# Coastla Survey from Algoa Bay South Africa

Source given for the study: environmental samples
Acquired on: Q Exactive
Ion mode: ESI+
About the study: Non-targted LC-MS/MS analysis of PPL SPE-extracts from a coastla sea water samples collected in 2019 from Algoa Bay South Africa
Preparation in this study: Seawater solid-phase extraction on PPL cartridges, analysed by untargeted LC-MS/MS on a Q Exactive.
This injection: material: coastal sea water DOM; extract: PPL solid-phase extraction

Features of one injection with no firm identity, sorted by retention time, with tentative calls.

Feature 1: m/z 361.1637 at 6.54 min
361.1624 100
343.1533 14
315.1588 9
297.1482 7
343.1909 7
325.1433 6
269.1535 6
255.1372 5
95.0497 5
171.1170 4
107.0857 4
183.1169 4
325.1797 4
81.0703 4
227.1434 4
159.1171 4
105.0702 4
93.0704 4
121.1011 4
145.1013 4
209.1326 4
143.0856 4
Best ion formula, uncertain: C18H26NaO6+. (p = 0.73).
Annotated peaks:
- m/z 361.1624 precursor
- m/z 343.1533 C18H24NaO5+ (H2O lost)
- m/z 269.1535 C18H21O2+ (H5NaO4 lost)
- m/z 255.1372 C15H20NaO2+
- m/z 227.1434 C16H19O+
- m/z 209.1326 C16H17+
- m/z 183.1169 C14H15+
- m/z 171.1170 C13H15+
- m/z 159.1171 C12H15+
- m/z 145.1013 C11H13+
- m/z 143.0856 C11H11+
- m/z 121.1011 C9H13+
- m/z 107.0857 C8H11+
- m/z 105.0702 C8H9+
- m/z 95.0497 C6H7O+
- m/z 93.0704 C7H9+
- m/z 81.0703 C6H9+

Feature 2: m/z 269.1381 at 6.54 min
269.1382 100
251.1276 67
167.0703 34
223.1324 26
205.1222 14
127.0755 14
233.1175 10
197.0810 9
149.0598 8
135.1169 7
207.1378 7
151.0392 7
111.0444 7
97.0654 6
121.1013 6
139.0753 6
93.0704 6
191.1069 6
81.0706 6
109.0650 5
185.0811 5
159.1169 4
Likely formula C14H20O5 ([M+H]+, ion C14H21O5+). (p = 0.86).
Annotated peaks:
- m/z 269.1382 precursor
- m/z 251.1276 C14H19O4+ (H2O lost)
- m/z 233.1175 C14H17O3+ (2 H2O lost)
- m/z 207.1378 C13H19O2+ (CH2O3 lost)
- m/z 205.1222 C13H17O2+ (CH2O2 + H2O lost)
- m/z 197.0810 C10H13O4+ (C4H8O lost)
- m/z 191.1069 C12H15O2+ (C2H6O3 lost)
- m/z 185.0811 C9H13O4+ (C5H8O lost)
- m/z 167.0703 C9H11O3+
- m/z 159.1169 C12H15+
- m/z 151.0392 C8H7O3+
- m/z 149.0598 C9H9O2+
- m/z 139.0753 C8H11O2+
- m/z 135.1169 C10H15+
- m/z 127.0755 C7H11O2+
- m/z 121.1013 C9H13+
- m/z 111.0444 C6H7O2+
- m/z 109.0650 C7H9O+
- m/z 97.0654 C6H9O+
- m/z 93.0704 C7H9+
- m/z 81.0706 C6H9+

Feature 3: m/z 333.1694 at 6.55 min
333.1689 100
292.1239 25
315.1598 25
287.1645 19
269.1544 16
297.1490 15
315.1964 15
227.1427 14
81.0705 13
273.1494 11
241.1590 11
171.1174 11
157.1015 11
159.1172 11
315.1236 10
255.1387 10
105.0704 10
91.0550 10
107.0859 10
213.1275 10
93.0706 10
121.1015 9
The ion is C19H25O5+. (p = 1.00).
Annotated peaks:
- m/z 333.1689 precursor
- m/z 315.1598 C19H23O4+ (H2O lost)
- m/z 297.1490 C19H21O3+ (2 H2O lost)
- m/z 287.1645 C18H23O3+ (CH2O2 lost)
- m/z 273.1494 C17H21O3+ (C2H4O2 lost)
- m/z 269.1544 C18H21O2+ (CH2O2 + H2O lost)
- m/z 255.1387 C17H19O2+ (C2H6O3 lost)
- m/z 241.1590 C17H21O+ (C2H4O4 lost)
- m/z 227.1427 C16H19O+
- m/z 213.1275 C15H17O+
- m/z 171.1174 C13H15+
- m/z 159.1172 C12H15+
- m/z 157.1015 C12H13+
- m/z 121.1015 C9H13+
- m/z 107.0859 C8H11+
- m/z 105.0704 C8H9+
- m/z 93.0706 C7H9+
- m/z 91.0550 C7H7+
- m/z 81.0705 C6H9+

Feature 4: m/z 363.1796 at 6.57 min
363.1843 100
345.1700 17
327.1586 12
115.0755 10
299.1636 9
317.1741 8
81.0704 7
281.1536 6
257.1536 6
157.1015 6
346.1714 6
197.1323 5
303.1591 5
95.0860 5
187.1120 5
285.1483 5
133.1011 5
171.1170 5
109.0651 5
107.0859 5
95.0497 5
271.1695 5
Precursor loses H2O to 345.1700, 2 H2O to 327.1586, CH2O2 to 317.1741, CH2O2 + H2O to 299.1636. Low-mass fragments fit 171.1170 C13H15+, 157.1015 C12H13+, 133.1011 C10H13+, 115.0755 C6H11O2+, 109.0651 C7H9O+, 107.0859 C8H11+, 95.0860 C7H11+, 95.0497 C6H7O+, 81.0704 C6H9+.

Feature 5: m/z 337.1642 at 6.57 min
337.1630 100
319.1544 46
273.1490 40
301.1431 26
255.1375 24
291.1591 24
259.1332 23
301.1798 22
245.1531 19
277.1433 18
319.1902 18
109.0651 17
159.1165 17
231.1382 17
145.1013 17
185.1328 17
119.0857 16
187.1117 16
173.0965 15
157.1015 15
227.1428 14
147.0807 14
Precursor loses H2O to 319.1544, 2 H2O to 301.1431, CH2O2 to 291.1591, CH2O2 + H2O to 273.1490. Low-mass fragments fit 157.1015 C12H13+, 145.1013 C11H13+, 119.0857 C9H11+, 109.0651 C7H9O+.

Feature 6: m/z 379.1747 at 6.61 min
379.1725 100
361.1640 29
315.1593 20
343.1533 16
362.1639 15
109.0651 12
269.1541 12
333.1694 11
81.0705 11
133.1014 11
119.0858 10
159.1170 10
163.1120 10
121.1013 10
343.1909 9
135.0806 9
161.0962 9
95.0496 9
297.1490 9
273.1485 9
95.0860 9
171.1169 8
Precursor loses CH2O2 to 333.1694, CH2O2 + H2O to 315.1593. Low-mass fragments fit 171.1169 C13H15+, 163.1120 C11H15O+, 159.1170 C12H15+, 135.0806 C9H11O+, 133.1014 C10H13+, 121.1013 C9H13+, 119.0858 C9H11+, 109.0651 C7H9O+, 95.0860 C7H11+, 95.0496 C6H7O+, 81.0705 C6H9+.

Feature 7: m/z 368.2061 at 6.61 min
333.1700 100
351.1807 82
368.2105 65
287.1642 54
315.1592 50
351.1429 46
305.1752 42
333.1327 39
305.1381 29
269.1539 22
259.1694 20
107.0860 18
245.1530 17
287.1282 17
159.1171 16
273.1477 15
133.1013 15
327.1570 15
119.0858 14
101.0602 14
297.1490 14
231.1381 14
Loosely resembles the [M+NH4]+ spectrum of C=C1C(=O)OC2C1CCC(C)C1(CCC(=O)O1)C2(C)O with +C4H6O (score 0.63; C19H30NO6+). Tentative formulas, best first: C19H30NO6+ 0.89. Top candidate: [M+NH4]+ of C19H26O6. Assuming C19H30NO6+: assigned ions: 351.1807 C19H27O6+, 333.1700 C19H25O5+, 315.1592 C19H23O4+, 305.1752 C18H25O4+, 305.1381 C17H21O5+, 297.1490 C19H21O3+, 287.1642 C18H23O3+, 287.1282 C17H19O4+, 269.1539 C18H21O2+, 259.1694 C17H23O2+, 231.1381 C15H19O2+, 159.1171 C12H15+, 133.1013 C10H13+, 119.0858 C9H11+, 107.0860 C8H11+, 101.0602 C5H9O2+. Precursor loses NH3 to 351.1807, H2O + NH3 to 333.1700.

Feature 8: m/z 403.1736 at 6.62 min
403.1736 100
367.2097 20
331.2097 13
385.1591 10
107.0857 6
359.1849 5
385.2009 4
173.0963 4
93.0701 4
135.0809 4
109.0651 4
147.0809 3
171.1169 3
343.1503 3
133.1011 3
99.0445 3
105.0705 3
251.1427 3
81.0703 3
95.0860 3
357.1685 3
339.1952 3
Precursor loses CO2 to 359.1849, CH2O2 to 357.1685. Low-mass fragments fit 171.1169 C13H15+, 135.0809 C9H11O+, 133.1011 C10H13+, 109.0651 C7H9O+, 107.0857 C8H11+, 105.0705 C8H9+, 99.0445 C5H7O2+, 95.0860 C7H11+, 93.0701 C7H9+, 81.0703 C6H9+.

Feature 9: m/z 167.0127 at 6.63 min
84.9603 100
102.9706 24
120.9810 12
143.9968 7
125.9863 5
Reads as inorganic or metal-containing ion. (p = 0.80)

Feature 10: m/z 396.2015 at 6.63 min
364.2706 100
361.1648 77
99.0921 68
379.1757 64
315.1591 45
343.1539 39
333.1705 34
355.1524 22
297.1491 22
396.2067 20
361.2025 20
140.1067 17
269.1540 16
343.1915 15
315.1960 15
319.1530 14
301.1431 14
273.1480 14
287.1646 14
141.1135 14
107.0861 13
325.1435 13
Likely formula C20H26O7 ([M+NH4]+, ion C20H30NO7+). (p = 0.99).
Annotated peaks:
- m/z 396.2067 precursor
- m/z 379.1757 C20H27O7+ (NH3 lost)
- m/z 361.1648 C20H25O6+ (H2O + NH3 lost)
- m/z 343.1539 C20H23O5+ (2 H2O + NH3 lost)
- m/z 333.1705 C19H25O5+ (CH5NO2 lost)
- m/z 325.1435 C20H21O4+ (H9NO3 lost)
- m/z 315.1591 C19H23O4+ (CH7NO3 lost)
- m/z 297.1491 C19H21O3+ (CH9NO4 lost)
- m/z 287.1646 C18H23O3+
- m/z 269.1540 C18H21O2+
- m/z 107.0861 C8H11+

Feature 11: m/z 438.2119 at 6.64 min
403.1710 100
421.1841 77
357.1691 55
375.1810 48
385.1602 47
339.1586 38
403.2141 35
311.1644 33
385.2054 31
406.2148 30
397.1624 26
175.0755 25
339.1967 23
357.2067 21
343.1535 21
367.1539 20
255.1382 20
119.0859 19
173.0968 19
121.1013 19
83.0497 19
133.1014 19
Likely formula C22H28O8 ([M+NH4]+, ion C22H32NO8+).

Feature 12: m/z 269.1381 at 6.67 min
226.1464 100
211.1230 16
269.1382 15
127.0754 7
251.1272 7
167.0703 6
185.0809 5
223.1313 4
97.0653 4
The ion is C14H21O5+. A better scan would help confirm this. Much of the strong signal is not assigned to this ion.

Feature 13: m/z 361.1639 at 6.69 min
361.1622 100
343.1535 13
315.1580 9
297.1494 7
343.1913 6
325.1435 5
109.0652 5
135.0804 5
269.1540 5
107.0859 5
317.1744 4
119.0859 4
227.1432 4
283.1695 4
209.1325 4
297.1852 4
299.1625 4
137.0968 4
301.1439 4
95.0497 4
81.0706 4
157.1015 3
Precursor loses H2O to 343.1535, 2 H2O to 325.1435, CO2 to 317.1744, CH2O2 + H2O to 297.1494. Low-mass fragments fit 157.1015 C12H13+, 137.0968 C9H13O+, 135.0804 C9H11O+, 119.0859 C9H11+, 109.0652 C7H9O+, 107.0859 C8H11+, 95.0497 C6H7O+, 81.0706 C6H9+.

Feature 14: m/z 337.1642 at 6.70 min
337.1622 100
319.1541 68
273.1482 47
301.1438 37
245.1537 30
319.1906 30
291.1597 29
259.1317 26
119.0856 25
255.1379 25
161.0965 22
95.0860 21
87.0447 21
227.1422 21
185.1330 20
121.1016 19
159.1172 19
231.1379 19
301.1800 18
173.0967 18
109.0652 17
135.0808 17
Precursor loses H2O to 319.1541, 2 H2O to 301.1438, CH2O2 to 291.1597, CH2O2 + H2O to 273.1482. Low-mass fragments fit 159.1172 C12H15+, 135.0808 C9H11O+, 121.1016 C9H13+, 119.0856 C9H11+, 109.0652 C7H9O+, 95.0860 C7H11+, 87.0447 C4H7O2+.

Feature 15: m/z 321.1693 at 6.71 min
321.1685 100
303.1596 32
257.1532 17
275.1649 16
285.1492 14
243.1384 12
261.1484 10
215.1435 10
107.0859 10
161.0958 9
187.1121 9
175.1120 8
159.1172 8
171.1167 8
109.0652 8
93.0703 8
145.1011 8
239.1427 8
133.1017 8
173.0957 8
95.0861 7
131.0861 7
Precursor loses H2O to 303.1596, 2 H2O to 285.1492, CH2O2 to 275.1649, CH2O2 + H2O to 257.1532. Low-mass fragments fit 171.1167 C13H15+, 159.1172 C12H15+, 145.1011 C11H13+, 133.1017 C10H13+, 131.0861 C10H11+, 109.0652 C7H9O+, 107.0859 C8H11+, 95.0861 C7H11+, 93.0703 C7H9+.
